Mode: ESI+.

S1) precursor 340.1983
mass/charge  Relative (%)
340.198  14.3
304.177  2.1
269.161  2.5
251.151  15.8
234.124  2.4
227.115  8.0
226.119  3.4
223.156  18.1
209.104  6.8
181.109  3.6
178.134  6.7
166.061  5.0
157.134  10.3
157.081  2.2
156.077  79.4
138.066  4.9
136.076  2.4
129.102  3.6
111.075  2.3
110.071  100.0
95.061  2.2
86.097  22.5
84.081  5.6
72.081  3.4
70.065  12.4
Tentatively CC(C)CC(N)C(=O)NC(Cc1cnc[nH]1)C(=O)NC(C)C(=O)O or a related isomer (C15H25N5O4, [M+H]+). Class: Polypeptides. Estimated probability 0.51. tR 19 s.
Peaks:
  70.065 C4H8N+
  84.081 C5H10N+
  86.097 C5H12N+
  110.071 C5H8N3+
  138.066 C6H8N3O+
  156.077 C6H10N3O2+
  157.134 C8H17N2O+
  166.061 C7H8N3O2+
  178.134 C10H16N3+
  209.104 C9H13N4O2+
  223.156 C11H19N4O+
  227.115 C9H15N4O3+
  251.151 C12H19N4O2+ (C3H7NO2 lost)
  340.198 C15H26N5O4+ (precursor)

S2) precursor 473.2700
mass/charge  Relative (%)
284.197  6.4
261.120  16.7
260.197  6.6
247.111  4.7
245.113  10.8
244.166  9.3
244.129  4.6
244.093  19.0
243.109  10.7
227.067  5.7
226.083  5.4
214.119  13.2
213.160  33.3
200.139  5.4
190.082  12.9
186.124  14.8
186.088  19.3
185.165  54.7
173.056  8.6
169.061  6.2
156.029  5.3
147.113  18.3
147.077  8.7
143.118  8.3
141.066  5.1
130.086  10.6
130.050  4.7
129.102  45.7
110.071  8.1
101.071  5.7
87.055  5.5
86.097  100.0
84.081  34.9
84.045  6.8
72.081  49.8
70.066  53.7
Tentative composition C20H37N6O7+. Estimated probability 0.55. tR 25 s.
Peaks:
  70.066 C4H8N+
  72.081 C4H10N+
  84.045 C4H6NO+
  84.081 C5H10N+
  86.097 C5H12N+
  87.055 C3H7N2O+
  101.071 C4H9N2O+
  110.071 C5H8N3+
  130.050 C5H8NO3+
  130.086 C6H12NO2+
  141.066 C6H9N2O2+
  143.118 C7H15N2O+
  147.077 C5H11N2O3+
  147.113 C6H15N2O2+
  156.029 C6H6NO4+
  169.061 C7H9N2O3+
  173.056 C6H9N2O4+
  185.165 C10H21N2O+
  186.088 C7H12N3O3+
  186.124 C8H16N3O2+
  190.082 C6H12N3O4+
  200.139 C9H18N3O2+
  213.160 C11H21N2O2+
  214.119 C9H16N3O3+
  226.083 C9H12N3O4+
  227.067 C9H11N2O5+
  243.109 C9H15N4O4+
  244.093 C9H14N3O5+
  244.129 C10H18N3O4+
  244.166 C11H22N3O3+
  245.113 C10H17N2O5+
  260.197 C12H26N3O3+
  261.120 C9H17N4O5+
  284.197 C14H26N3O3+

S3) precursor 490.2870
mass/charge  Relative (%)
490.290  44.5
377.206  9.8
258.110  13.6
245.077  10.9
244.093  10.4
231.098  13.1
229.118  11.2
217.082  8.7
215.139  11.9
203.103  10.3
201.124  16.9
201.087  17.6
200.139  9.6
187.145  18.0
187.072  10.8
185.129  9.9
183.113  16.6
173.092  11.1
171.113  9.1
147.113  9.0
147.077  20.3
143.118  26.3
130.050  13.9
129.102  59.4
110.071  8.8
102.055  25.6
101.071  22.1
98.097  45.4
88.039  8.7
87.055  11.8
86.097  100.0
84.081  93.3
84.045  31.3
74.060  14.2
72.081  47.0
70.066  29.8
C21H40N5O8+; most likely C21H39N5O8 as [M+H]+. No structure assigned. This scan alone may not settle the call. Estimated probability 0.80. tR 29 s.
Peaks:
  70.066 C4H8N+
  72.081 C4H10N+
  74.060 C3H8NO+
  84.045 C4H6NO+
  84.081 C5H10N+
  86.097 C5H12N+
  87.055 C3H7N2O+
  88.039 C3H6NO2+
  98.097 C6H12N+
  101.071 C4H9N2O+
  102.055 C4H8NO2+
  110.071 C5H8N3+
  130.050 C5H8NO3+
  143.118 C7H15N2O+
  147.077 C5H11N2O3+
  147.113 C6H15N2O2+
  171.113 C8H15N2O2+
  173.092 C7H13N2O3+
  183.113 C9H15N2O2+
  185.129 C9H17N2O2+
  187.072 C7H11N2O4+
  187.145 C9H19N2O2+
  200.139 C9H18N3O2+
  201.087 C8H13N2O4+
  201.124 C9H17N2O3+
  203.103 C8H15N2O4+
  215.139 C10H19N2O3+
  217.082 C8H13N2O5+
  229.118 C10H17N2O4+
  231.098 C9H15N2O5+
  244.093 C9H14N3O5+
  245.077 C9H13N2O6+
  258.110 C12H18O6+•
  490.290 C21H40N5O8+ (precursor)

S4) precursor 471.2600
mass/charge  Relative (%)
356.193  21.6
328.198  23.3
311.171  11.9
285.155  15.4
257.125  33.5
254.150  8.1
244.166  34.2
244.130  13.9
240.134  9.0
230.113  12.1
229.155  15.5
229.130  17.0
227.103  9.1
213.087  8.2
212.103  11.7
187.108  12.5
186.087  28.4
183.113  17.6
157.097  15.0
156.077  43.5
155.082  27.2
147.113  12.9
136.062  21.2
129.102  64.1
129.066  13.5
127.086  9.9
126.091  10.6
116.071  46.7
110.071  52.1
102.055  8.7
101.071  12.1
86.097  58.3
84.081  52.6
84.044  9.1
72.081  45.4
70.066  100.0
Fragments with one fitting formula: 157.097 C7H13N2O2+, 156.077 C6H10N3O2+, 155.082 C7H11N2O2+, 147.113 C6H15N2O2+, 136.062 C5H6N5+, 129.066 C5H9N2O2+, 116.071 C5H10NO2+, 110.071 C5H8N3+, 102.055 C4H8NO2+, 101.071 C4H9N2O+, 86.097 C5H12N+, 84.081 C5H10N+, 84.044 C4H6NO+, 72.081 C4H10N+, 70.066 C4H8N+. Often a marker: 136.062 (protonated adenine), 110.071 (histidine immonium), 86.097 (leucine or isoleucine immonium); isomers are possible. tR 37 s.

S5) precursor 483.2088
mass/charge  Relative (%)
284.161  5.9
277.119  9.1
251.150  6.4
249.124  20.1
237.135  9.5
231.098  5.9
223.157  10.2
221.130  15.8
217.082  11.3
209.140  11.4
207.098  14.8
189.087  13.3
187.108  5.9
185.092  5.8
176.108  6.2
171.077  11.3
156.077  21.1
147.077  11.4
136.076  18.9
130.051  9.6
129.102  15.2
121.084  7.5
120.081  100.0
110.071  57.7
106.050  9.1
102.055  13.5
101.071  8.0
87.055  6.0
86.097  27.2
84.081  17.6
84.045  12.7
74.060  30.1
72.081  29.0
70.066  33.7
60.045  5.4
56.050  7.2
C21H31N4O9+; most likely C21H30N4O9 as [M+H]+. No structure assigned. Class: Polypeptides. Estimated probability 0.88. tR 38 s.
Peaks:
  56.050 C3H6N+
  60.045 C2H6NO+
  70.066 C4H8N+
  72.081 C4H10N+
  74.060 C3H8NO+
  84.045 C4H6NO+
  84.081 C5H10N+
  86.097 C5H12N+
  87.055 C3H7N2O+
  101.071 C4H9N2O+
  102.055 C4H8NO2+
  106.050 C3H8NO3+
  110.071 C5H8N3+
  120.081 C8H10N+
  130.051 C5H8NO3+
  136.076 C8H10NO+
  147.077 C5H11N2O3+
  156.077 C6H10N3O2+
  171.077 C7H11N2O3+
  176.108 C11H14NO+
  185.092 C8H13N2O3+
  187.108 C8H15N2O3+
  189.087 C7H13N2O4+
  207.098 C7H15N2O5+
  209.140 C10H17N4O+
  217.082 C8H13N2O5+
  223.157 C13H21NO2+•
  231.098 C9H15N2O5+
  237.135 C11H17N4O2+
  249.124 C13H17N2O3+
  251.150 C12H19N4O2+
  277.119 C14H17N2O4+
  284.161 C13H22N3O4+
Ranked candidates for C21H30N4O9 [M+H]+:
  9% CC(O)C(NC(=O)C(CCC(=O)O)NC(=O)C(N)Cc1ccccc1)C(=O)NC(CO)C(=O)O (in silico)
  5% CC(O)C(NC(=O)C(N)Cc1ccccc1)C(=O)NC(CCC(=O)O)C(=O)NC(CO)C(=O)O (in silico)
  86% none of these

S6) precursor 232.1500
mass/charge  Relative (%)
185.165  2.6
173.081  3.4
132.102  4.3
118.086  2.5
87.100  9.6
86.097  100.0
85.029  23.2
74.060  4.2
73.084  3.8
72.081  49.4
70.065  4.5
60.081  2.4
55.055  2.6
Fragments with one fitting formula: 72.081 C4H10N+. tR 40 s.

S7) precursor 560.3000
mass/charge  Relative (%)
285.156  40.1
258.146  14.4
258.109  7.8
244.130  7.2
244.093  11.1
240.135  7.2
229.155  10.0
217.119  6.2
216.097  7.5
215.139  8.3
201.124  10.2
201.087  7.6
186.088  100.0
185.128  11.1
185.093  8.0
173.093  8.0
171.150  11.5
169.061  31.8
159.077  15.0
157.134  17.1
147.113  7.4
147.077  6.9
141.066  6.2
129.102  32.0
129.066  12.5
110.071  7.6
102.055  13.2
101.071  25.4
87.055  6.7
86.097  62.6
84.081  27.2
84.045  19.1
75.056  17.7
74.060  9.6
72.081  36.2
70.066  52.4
Fragments with one fitting formula: 173.093 C7H13N2O3+, 171.150 C9H19N2O+, 169.061 C7H9N2O3+, 159.077 C6H11N2O3+, 157.134 C8H17N2O+, 147.113 C6H15N2O2+, 147.077 C5H11N2O3+, 141.066 C6H9N2O2+, 129.066 C5H9N2O2+, 110.071 C5H8N3+, 102.055 C4H8NO2+, 101.071 C4H9N2O+, 87.055 C3H7N2O+, 86.097 C5H12N+, 84.081 C5H10N+, 84.045 C4H6NO+, 75.056 C2H7N2O+, 74.060 C3H8NO+, 72.081 C4H10N+, 70.066 C4H8N+. Often a marker: 86.097 (leucine or isoleucine immonium), 84.081 (lysine or pipecolate immonium), 84.045 (glutamate or glutamine fragment); isomers are possible. Candidate ion formulas, none certain: C26H46N3O8S+ 0.36. tR 42 s.

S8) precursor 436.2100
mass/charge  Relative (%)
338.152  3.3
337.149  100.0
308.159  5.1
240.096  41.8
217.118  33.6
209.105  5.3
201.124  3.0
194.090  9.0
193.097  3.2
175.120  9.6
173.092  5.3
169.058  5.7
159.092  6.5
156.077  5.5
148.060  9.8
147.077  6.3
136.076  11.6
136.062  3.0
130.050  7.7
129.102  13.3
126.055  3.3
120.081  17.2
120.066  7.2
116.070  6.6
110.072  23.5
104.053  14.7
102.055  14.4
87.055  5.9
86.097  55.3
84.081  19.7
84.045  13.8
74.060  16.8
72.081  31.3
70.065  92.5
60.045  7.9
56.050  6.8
Fragments with one fitting formula: 173.092 C7H13N2O3+, 159.092 C10H11N2+, 156.077 C6H10N3O2+, 147.077 C5H11N2O3+, 136.076 C8H10NO+, 130.050 C5H8NO3+, 120.081 C8H10N+, 120.066 C4H10NO3+, 116.070 C5H10NO2+, 110.072 C5H8N3+, 102.055 C4H8NO2+, 87.055 C3H7N2O+, 86.097 C5H12N+, 84.081 C5H10N+, 84.045 C4H6NO+, 74.060 C3H8NO+, 72.081 C4H10N+, 70.065 C4H8N+, 60.045 C2H6NO+, 56.050 C3H6N+. Often a marker: 120.081 (phenylalanine immonium), 110.072 (histidine immonium), 86.097 (leucine or isoleucine immonium); isomers are possible. tR 42 s.

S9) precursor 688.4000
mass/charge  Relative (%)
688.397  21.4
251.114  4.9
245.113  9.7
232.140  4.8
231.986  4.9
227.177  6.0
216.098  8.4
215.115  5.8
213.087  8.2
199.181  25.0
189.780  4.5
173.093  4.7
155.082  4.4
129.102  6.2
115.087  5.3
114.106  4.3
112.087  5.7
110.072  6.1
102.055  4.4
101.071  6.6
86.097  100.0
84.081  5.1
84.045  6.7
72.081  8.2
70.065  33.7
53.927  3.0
Tentative composition C29H54N9O10+. Estimated probability 0.81. tR 48 s.
Peaks:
  70.065 C4H8N+
  72.081 C4H10N+
  84.045 C4H6NO+
  84.081 C5H10N+
  86.097 C5H12N+
  101.071 C4H9N2O+
  102.055 C4H8NO2+
  110.072 C5H8N3+
  112.087 C5H10N3+
  115.087 C5H11N2O+
  155.082 C7H11N2O2+
  173.093 C7H13N2O3+
  199.181 C11H23N2O+
  213.087 C9H13N2O4+
  216.098 C8H14N3O4+
  227.177 C12H23N2O2+
  232.140 C8H18N5O3+
  245.113 C10H17N2O5+
  688.397 C29H54N9O10+ (precursor)

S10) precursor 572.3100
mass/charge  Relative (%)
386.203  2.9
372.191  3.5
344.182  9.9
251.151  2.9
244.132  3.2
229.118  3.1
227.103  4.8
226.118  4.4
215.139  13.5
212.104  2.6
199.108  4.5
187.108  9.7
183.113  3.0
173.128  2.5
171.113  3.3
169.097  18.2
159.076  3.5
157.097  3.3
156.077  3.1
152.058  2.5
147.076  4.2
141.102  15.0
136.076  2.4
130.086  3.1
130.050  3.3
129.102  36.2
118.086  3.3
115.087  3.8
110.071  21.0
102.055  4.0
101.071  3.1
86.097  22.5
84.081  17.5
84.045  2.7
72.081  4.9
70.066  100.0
Fragments with one fitting formula: 141.102 C7H13N2O+, 110.071 C5H8N3+, 86.097 C5H12N+, 84.081 C5H10N+, 70.066 C4H8N+. Often a marker: 110.071 (histidine immonium), 86.097 (leucine or isoleucine immonium), 84.081 (lysine or pipecolate immonium); isomers are possible. tR 48 s.

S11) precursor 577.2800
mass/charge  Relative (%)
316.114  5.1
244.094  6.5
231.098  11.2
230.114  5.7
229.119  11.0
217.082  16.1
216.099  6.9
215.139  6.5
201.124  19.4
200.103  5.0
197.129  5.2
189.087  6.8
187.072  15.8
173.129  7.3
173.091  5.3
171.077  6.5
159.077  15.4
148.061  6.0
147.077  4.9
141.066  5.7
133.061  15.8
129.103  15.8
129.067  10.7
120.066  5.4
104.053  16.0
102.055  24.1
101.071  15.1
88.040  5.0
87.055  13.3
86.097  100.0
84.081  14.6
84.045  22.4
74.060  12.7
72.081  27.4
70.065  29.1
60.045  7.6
Fragments with one fitting formula: 171.077 C7H11N2O3+, 159.077 C6H11N2O3+, 141.066 C6H9N2O2+, 120.066 C4H10NO3+, 102.055 C4H8NO2+, 101.071 C4H9N2O+, 88.040 C3H6NO2+, 87.055 C3H7N2O+, 86.097 C5H12N+, 84.081 C5H10N+, 84.045 C4H6NO+, 74.060 C3H8NO+, 72.081 C4H10N+, 70.065 C4H8N+, 60.045 C2H6NO+. Often a marker: 86.097 (leucine or isoleucine immonium), 84.045 (glutamate or glutamine fragment), 70.065 (proline immonium); isomers are possible. tR 49 s.

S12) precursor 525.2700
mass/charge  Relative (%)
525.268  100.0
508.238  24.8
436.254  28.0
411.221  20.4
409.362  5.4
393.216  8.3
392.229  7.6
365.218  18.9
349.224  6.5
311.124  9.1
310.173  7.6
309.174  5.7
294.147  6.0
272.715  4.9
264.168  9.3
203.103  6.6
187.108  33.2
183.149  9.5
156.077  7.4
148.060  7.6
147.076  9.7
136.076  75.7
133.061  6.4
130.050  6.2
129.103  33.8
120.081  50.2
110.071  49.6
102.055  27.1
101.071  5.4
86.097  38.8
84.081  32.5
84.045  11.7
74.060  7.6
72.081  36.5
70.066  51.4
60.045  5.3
Fragments with one fitting formula: 147.076 C5H11N2O3+, 136.076 C8H10NO+, 130.050 C5H8NO3+, 120.081 C8H10N+, 110.071 C5H8N3+, 102.055 C4H8NO2+, 101.071 C4H9N2O+, 86.097 C5H12N+, 84.081 C5H10N+, 84.045 C4H6NO+, 74.060 C3H8NO+, 72.081 C4H10N+, 70.066 C4H8N+, 60.045 C2H6NO+. Often a marker: 136.076 (tyrosine immonium), 120.081 (phenylalanine immonium), 110.071 (histidine immonium); isomers are possible. tR 49 s.

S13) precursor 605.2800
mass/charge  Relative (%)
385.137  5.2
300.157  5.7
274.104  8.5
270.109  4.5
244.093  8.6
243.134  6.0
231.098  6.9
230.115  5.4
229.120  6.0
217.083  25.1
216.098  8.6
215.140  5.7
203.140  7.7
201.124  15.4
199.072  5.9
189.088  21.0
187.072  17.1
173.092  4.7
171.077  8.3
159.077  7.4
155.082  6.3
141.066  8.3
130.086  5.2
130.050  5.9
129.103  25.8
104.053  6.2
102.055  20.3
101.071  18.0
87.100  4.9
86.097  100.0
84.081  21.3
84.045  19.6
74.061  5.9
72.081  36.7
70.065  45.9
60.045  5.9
C24H41N6O12+; most likely C24H40N6O12 as [M+H]+. No structure assigned. Class: Polypeptides. This scan alone may not settle the call. Estimated probability 0.85. tR 50 s.
Peaks:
  60.045 C2H6NO+
  70.065 C4H8N+
  72.081 C4H10N+
  74.061 C3H8NO+
  84.045 C4H6NO+
  84.081 C5H10N+
  86.097 C5H12N+
  101.071 C4H9N2O+
  102.055 C4H8NO2+
  130.050 C5H8NO3+
  130.086 C6H12NO2+
  141.066 C6H9N2O2+
  155.082 C7H11N2O2+
  159.077 C6H11N2O3+
  171.077 C7H11N2O3+
  173.092 C7H13N2O3+
  187.072 C7H11N2O4+
  189.088 C7H13N2O4+
  201.124 C9H17N2O3+
  203.140 C9H19N2O3+
  215.140 C10H19N2O3+
  216.098 C8H14N3O4+
  231.098 C9H15N2O5+
  243.134 C11H19N2O4+
  244.093 C9H14N3O5+
  270.109 C11H16N3O5+
  274.104 C10H16N3O6+

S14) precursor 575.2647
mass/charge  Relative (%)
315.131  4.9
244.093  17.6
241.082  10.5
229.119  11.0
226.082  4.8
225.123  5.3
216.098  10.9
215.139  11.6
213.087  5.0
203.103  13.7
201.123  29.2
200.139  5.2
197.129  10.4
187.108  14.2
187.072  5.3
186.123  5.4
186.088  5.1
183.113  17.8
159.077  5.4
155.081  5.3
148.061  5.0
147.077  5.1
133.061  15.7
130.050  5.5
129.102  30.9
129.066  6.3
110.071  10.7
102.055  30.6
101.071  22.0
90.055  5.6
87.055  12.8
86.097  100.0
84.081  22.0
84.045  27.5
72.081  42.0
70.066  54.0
Tentative composition C23H39N6O11+. This spectrum alone may not be enough to confirm it. Estimated probability 0.65. tR 51 s.
Peaks:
  70.066 C4H8N+
  72.081 C4H10N+
  84.045 C4H6NO+
  84.081 C5H10N+
  86.097 C5H12N+
  87.055 C3H7N2O+
  90.055 C3H8NO2+
  101.071 C4H9N2O+
  102.055 C4H8NO2+
  110.071 C5H8N3+
  129.066 C5H9N2O2+
  130.050 C5H8NO3+
  133.061 C4H9N2O3+
  147.077 C5H11N2O3+
  155.081 C7H11N2O2+
  159.077 C6H11N2O3+
  183.113 C9H15N2O2+
  186.088 C7H12N3O3+
  186.123 C8H16N3O2+
  187.072 C7H11N2O4+
  187.108 C8H15N2O3+
  197.129 C10H17N2O2+
  200.139 C9H18N3O2+
  201.123 C9H17N2O3+
  203.103 C8H15N2O4+
  213.087 C9H13N2O4+
  215.139 C10H19N2O3+
  216.098 C8H14N3O4+
  225.123 C11H17N2O3+
  226.082 C9H12N3O4+
  241.082 C10H13N2O5+
  244.093 C9H14N3O5+
  315.131 C12H19N4O6+

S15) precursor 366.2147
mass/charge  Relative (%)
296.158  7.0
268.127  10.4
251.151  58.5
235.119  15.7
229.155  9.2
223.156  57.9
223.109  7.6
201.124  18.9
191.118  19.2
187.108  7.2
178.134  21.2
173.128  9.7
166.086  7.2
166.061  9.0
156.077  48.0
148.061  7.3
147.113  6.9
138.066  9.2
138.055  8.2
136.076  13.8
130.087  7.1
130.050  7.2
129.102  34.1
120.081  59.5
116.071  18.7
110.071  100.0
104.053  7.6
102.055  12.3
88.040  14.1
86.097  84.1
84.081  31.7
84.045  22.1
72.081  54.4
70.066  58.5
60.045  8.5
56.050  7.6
Tentatively CC(C)CC(N)C(=O)NC(Cc1cnc[nH]1)C(=O)N1CCCC1C(=O)O or a related isomer (C17H27N5O4, [M+H]+). Estimated probability 0.52. tR 54 s.
Peaks:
  56.050 C3H6N+
  60.045 C2H6NO+
  70.066 C4H8N+
  72.081 C4H10N+
  84.045 C4H6NO+
  84.081 C5H10N+
  86.097 C5H12N+
  88.040 C3H6NO2+
  102.055 C4H8NO2+
  110.071 C5H8N3+
  116.071 C5H10NO2+
  120.081 C8H10N+
  130.050 C5H8NO3+
  130.087 C6H12NO2+
  136.076 C8H10NO+
  138.055 C7H8NO2+
  138.066 C6H8N3O+
  147.113 C6H15N2O2+
  148.061 C5H10NO4+
  156.077 C6H10N3O2+
  166.061 C7H8N3O2+
  166.086 C9H12NO2+
  173.128 C8H17N2O2+
  178.134 C10H16N3+
  187.108 C8H15N2O3+
  191.118 C11H15N2O+
  201.124 C9H17N2O3+
  223.109 C11H15N2O3+
  223.156 C11H19N4O+
  229.155 C11H21N2O3+
  235.119 C11H15N4O2+
  251.151 C12H19N4O2+
Ranked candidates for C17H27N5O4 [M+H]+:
  4% CC(C)CC(N)C(=O)NC(Cc1cnc[nH]1)C(=O)N1CCCC1C(=O)O
  4% CC(C)CC(NC(=O)C(N)Cc1cnc[nH]1)C(=O)N1CCCC1C(=O)O
  4% CCC(C)C(NC(=O)C(N)Cc1cnc[nH]1)C(=O)N1CCCC1C(=O)O
  88% none of these

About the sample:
Species: Mus musculus
Acquired on: Q Exactive
Extract: methanol-water (1:1)
Method: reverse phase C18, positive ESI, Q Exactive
Material: duodenum
Project: ABX 3D Mouse Plates 1-16
Keywords: 3DMouse
Accession: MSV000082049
